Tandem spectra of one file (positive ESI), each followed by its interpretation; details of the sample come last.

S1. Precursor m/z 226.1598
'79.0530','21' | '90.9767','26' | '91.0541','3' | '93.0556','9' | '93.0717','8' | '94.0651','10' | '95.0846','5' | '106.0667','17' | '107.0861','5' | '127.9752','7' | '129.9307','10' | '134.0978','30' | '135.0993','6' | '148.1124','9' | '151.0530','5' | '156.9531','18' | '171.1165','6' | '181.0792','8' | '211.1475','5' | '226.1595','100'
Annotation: Ion formula C16H20N+; adduct and structure open. This scan alone may not settle the call. It comes off at 1037 s.

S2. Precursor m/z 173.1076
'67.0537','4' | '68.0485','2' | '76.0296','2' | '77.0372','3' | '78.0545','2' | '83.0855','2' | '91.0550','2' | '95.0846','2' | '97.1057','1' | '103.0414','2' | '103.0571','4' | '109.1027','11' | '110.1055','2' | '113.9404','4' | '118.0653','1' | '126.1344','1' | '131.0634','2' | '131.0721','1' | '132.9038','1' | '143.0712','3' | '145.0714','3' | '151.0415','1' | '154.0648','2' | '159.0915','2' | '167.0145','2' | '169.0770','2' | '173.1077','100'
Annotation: Best ion formula, uncertain: C11H13N2+. It comes off at 1042 s.

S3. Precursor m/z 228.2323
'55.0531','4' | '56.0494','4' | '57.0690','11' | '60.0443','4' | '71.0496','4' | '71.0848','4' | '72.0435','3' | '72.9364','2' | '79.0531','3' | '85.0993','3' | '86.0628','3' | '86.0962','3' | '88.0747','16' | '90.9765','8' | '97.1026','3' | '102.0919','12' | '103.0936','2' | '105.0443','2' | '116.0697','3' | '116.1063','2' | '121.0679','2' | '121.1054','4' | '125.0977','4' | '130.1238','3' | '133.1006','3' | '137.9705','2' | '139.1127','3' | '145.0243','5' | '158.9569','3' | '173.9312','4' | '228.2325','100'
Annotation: Ion formula C14H30NO+; adduct and structure open. It comes off at 1044 s.

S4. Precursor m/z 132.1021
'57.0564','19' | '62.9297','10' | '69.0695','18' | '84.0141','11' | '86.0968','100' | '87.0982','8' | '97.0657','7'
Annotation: Tentatively Leucine, CC(C)CC(N)C(=O)O or a related isomer (C6H13NO2, [M+H]+). Class: Carboxylic acids and derivatives. This scan alone may not settle the call. (p = 0.52). It comes off at 1058 s.
Possible structures for C6H13NO2 [M+H]+ (probability): Leucine, CC(C)CC(N)C(=O)O (52%); Isoleucine, CCC(C)C(N)C(=O)O (8%); other (40%)
Annotated peaks: 97.0657: C6H9O+ (loss of H2O + NH3); 86.0968: C5H12N+ (loss of CH2O2); 69.0695: C5H9+ (loss of CH5NO2)

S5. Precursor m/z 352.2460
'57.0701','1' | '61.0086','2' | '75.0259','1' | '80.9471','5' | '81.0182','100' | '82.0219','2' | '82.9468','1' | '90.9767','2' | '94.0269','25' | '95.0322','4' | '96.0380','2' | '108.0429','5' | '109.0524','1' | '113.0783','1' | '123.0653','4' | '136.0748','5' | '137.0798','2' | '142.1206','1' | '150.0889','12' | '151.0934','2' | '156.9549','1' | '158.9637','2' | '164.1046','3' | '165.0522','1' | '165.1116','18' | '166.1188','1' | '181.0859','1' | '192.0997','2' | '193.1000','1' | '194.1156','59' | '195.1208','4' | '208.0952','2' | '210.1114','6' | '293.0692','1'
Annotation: Likely formula C18H35NO4 ([M+Na]+, ion C18H35NNaO4+). (p = 0.77). It comes off at 1069 s.
Possible structures for C18H35NO4 [M+Na]+ (probability): CCCCCCCCC1OOC(CCCCCCCC(N)=O)O1 (in silico) (19%); other (81%)
Annotated peaks: 194.1156: C9H17NNaO2+; 165.1116: C7H17O4+; 150.0889: C7H13NNaO+; 108.0429: C4H7NNaO+; 94.0269: C3H5NNaO+; 81.0182: CH5O4+

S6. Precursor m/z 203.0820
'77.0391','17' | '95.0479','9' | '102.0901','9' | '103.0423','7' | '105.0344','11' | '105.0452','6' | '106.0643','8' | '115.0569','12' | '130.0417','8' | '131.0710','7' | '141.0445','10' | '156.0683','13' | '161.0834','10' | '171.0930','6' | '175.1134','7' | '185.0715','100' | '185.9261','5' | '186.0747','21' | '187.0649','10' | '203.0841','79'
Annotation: Losses from the precursor: H2O to 185.0715. Tentative formulas, best first: C11H11N2O2+ 0.92. Top candidate: [M+H]+ of C11H10N2O2. If C11H11N2O2+: fragment formulas: 185.0715 C11H9N2O+, 141.0445 C9H5N2+, 106.0643 C7H8N+, 105.0452 C6H5N2+, 105.0344 C7H5O+, 77.0391 C6H5+. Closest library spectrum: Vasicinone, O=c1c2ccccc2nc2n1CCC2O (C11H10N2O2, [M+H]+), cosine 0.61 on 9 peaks; too weak to name it. It comes off at 1077 s.

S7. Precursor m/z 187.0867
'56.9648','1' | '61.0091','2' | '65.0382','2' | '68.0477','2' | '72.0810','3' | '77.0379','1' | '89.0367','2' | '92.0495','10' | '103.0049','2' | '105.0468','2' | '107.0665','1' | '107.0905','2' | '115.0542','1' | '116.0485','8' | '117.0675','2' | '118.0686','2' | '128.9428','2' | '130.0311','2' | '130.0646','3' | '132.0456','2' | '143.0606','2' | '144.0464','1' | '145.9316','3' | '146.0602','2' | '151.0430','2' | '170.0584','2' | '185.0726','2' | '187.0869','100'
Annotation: [M+H]+ of C11H10N2O; best candidate, uncertain: Deoxyvasicinone, O=c1c2ccccc2nc2n1CCC2. It comes off at 1052 s.

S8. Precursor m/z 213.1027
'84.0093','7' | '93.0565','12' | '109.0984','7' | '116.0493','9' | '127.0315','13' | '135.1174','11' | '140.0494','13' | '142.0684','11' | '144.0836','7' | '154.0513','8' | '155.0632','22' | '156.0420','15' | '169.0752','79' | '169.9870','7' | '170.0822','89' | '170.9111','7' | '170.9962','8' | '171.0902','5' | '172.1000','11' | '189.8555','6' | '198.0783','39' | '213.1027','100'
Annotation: Ion formula C13H13N2O+; adduct and structure open. This scan alone may not settle the call. It comes off at 1048 s.

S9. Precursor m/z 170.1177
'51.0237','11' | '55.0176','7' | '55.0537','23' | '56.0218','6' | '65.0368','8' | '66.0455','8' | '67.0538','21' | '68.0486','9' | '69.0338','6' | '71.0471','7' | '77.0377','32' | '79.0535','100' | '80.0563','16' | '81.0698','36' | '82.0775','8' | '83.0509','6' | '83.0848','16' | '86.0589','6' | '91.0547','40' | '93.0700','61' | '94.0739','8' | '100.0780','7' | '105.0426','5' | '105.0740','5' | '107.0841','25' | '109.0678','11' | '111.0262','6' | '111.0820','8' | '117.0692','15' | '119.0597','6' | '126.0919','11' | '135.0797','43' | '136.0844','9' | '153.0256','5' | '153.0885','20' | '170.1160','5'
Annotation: Ion formula C9H16NO2+; adduct and structure open. This scan alone may not settle the call. (p = 0.97). It comes off at 1055 s.
Annotated peaks: 170.1160: C9H16NO2+ (precursor); 135.0797: C9H11O+ (loss of H2O + NH3); 126.0919: C7H12NO+ (loss of C2H4O); 117.0692: C9H9+ (loss of 2 H2O + NH3); 93.0700: C7H9+ (loss of C2H7NO2); 91.0547: C7H7+ (loss of C2H9NO2); 83.0848: C6H11+ (loss of C3H5NO2); 81.0698: C6H9+ (loss of C3H7NO2); 79.0535: C6H7+ (loss of C3H9NO2); 77.0377: C6H5+ (loss of C3H11NO2); 69.0338: C4H5O+; 68.0486: C4H6N+; 67.0538: C5H7+; 55.0537: C4H7+; 55.0176: C3H3O+; 51.0237: C4H3+

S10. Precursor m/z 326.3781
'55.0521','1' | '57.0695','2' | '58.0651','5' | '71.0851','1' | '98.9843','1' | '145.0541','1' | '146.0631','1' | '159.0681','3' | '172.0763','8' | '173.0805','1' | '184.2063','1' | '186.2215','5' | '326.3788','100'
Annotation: Ion formula C22H48N+; adduct and structure open. It comes off at 1043 s.

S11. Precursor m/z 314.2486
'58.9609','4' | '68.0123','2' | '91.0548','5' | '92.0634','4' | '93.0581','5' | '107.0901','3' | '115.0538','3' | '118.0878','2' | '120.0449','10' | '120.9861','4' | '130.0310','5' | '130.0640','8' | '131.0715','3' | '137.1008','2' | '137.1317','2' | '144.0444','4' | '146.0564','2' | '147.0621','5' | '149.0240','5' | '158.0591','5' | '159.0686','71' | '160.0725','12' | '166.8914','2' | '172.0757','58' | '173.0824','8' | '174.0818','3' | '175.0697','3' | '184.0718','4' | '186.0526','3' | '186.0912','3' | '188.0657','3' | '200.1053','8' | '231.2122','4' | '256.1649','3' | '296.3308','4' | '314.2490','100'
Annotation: Likely formula C21H31NO ([M+H]+, ion C21H32NO+). This scan alone may not settle the call. (p = 0.86). It comes off at 1037 s.
Possible structures for C21H31NO [M+H]+ (probability): 2-Dodecyl-1H-quinolin-4-one, CCCCCCCCCCCCc1cc(=O)c2ccccc2[nH]1 (26%); 6-dodecylquinolin-8-ol, CCCCCCCCCCCCc1cc(O)c2ncccc2c1 (3%); other (71%)
Annotated peaks: 314.2490: C21H32NO+ (precursor); 186.0912: C12H12NO+; 172.0757: C11H10NO+; 159.0686: C10H9NO+•; 144.0444: C9H6NO+; 120.0449: C7H6NO+; 91.0548: C7H7+

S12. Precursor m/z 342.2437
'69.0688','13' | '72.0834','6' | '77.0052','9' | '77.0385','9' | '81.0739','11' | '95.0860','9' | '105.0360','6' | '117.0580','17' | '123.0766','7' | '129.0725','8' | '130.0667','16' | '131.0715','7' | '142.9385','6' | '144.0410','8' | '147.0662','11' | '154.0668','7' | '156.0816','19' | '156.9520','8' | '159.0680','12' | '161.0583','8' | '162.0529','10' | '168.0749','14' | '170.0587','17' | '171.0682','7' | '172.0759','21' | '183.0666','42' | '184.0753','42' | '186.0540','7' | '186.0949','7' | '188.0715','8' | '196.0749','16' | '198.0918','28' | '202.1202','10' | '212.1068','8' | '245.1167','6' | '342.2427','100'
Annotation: Low-mass fragments fit 156.0816 C11H10N+, 95.0860 C7H11+, 77.0385 C6H5+. It comes off at 1068 s.

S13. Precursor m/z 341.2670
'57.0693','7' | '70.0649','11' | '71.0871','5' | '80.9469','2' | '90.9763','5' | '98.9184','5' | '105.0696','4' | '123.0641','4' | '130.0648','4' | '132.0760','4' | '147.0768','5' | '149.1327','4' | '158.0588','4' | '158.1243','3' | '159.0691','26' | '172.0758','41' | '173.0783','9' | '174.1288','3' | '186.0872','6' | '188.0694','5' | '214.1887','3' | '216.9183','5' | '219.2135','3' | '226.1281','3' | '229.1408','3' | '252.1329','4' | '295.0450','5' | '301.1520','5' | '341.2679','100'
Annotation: Best ion formula, uncertain: C23H34NO+. The selected precursor is its M+1 isotope peak. It comes off at 1078 s.

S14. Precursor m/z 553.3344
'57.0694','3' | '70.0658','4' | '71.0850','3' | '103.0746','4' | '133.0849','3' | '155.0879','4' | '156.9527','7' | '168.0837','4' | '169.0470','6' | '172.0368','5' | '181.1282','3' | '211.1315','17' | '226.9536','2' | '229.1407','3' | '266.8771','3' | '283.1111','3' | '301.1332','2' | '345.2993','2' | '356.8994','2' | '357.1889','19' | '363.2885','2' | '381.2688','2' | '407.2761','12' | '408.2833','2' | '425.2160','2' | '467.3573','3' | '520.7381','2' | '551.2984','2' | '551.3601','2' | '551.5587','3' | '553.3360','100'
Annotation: Losses from the precursor: C6H10O4 to 407.2761. Low-mass fragments fit 71.0850 C5H11+, 70.0658 C4H8N+, 57.0694 C4H9+. It comes off at 1068 s.

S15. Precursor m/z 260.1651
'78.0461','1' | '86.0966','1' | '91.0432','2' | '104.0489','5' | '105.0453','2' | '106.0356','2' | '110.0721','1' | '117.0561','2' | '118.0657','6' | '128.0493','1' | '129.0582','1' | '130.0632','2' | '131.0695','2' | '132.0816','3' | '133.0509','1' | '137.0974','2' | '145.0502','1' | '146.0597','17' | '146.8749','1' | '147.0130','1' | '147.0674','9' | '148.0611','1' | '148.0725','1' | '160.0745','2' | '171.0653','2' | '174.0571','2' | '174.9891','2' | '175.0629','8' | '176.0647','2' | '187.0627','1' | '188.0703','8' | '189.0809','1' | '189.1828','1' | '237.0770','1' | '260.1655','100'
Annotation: [M+H]+ of C16H21NO2; best candidate, uncertain: 2-heptyl-3-hydroxy-4(1H)-Quinolone, CCCCCCCc1nc2ccccc2c(O)c1O. (p = 0.68). It comes off at 1062 s.
Possible structures for C16H21NO2 [M+H]+ (probability): 2-heptyl-3-hydroxy-4(1H)-Quinolone, CCCCCCCc1nc2ccccc2c(O)c1O (68%); other (32%)
Annotated peaks: 260.1655: C16H22NO2+ (precursor); 188.0703: C11H10NO2+ (loss of C5H12); 175.0629: C10H9NO2+•; 147.0674: C9H9NO+•; 146.0597: C9H8NO+; 132.0816: C9H10N+; 128.0493: C9H6N+; 118.0657: C8H8N+; 104.0489: C7H6N+; 86.0966: C5H12N+

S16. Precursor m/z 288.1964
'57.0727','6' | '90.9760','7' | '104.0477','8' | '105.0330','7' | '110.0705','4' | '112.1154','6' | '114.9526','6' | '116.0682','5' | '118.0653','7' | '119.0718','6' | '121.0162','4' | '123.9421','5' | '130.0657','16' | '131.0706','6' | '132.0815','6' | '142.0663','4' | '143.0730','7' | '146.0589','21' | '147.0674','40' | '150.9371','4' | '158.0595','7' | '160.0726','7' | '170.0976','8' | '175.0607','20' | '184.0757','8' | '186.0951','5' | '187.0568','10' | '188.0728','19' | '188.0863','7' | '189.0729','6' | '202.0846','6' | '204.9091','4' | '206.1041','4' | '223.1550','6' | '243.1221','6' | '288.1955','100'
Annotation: Ion formula C18H26NO2+; adduct and structure open. It comes off at 1037 s.

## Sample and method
Sample origin: Pseudomonas aeruginosa
Instrument: timsTOF Pro
Study design: Clinical Pseudomonas aeruginosa isolates were grown in LB medium under standard conditions and their cell-pellet metabolomes profiled by untargeted LC-MS. Strains were grouped by virulence (Galleria mellonella model) and biofilm phenotype to find metabolites that distinguish virulent from avirulent strains.
Preparation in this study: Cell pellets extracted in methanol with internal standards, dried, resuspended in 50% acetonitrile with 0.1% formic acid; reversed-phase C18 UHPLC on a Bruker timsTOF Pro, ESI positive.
Extract: methanol
Method: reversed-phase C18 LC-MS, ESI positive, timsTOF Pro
Medium: LB medium
Material: bacterial cell pellet
Strain: isolate CH2690
Time: grown to OD600 about 2
Data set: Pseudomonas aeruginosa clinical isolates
Tags: Pseudomonas aeruginosa
